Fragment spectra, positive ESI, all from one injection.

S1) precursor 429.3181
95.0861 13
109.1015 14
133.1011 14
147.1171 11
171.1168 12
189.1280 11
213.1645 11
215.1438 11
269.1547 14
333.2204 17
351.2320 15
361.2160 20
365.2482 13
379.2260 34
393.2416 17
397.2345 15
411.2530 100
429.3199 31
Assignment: Ion formula C22H46NaO6+; adduct and structure open. Another ion of the same compound would help confirm this. Some main peaks are unassigned, so the spectrum may be mixed. RT = 10.9 min

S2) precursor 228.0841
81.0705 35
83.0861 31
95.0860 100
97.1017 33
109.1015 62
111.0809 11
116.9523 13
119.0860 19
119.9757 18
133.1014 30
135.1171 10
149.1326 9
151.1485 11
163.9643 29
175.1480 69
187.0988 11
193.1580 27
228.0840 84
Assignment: Formula: undetermined. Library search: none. RT = 11.1 min

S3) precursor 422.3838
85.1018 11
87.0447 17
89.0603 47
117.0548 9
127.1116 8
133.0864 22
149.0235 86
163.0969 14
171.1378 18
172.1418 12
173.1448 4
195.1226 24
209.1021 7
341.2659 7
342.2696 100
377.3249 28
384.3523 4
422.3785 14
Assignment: Ion formula probably C23H52NO5+. RT = 11.1 min

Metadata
Source given for the study: environmental samples
MS platform: Q Exactive
Preparation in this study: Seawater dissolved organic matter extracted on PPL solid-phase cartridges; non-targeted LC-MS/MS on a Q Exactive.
Extract: PPL solid-phase extraction
Material: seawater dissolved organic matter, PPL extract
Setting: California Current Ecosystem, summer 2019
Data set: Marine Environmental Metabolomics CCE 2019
